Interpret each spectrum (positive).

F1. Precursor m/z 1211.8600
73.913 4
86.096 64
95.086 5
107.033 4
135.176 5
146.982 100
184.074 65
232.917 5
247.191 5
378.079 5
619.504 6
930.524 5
Unknown. Eluted at 6.5 min.

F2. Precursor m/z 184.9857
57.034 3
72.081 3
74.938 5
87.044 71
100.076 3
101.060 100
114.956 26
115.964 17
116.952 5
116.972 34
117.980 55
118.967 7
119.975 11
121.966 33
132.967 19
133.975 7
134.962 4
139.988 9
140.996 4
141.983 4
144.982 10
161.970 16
Reads as inorganic or metal-containing ion. Estimated probability 0.80. Eluted at 6.5 min.

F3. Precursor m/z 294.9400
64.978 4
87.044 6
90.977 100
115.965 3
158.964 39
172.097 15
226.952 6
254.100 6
Reads as inorganic or metal-containing ion. Estimated probability 0.80. Eluted at 6.4 min.

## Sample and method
Mass spectrometer: Q Exactive
Preparation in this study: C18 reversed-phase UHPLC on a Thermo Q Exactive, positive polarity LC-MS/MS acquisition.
Run type: pooled QC
Method: C18 RP-UHPLC, positive mode, Q Exactive
Data set: ONR HumanStudy
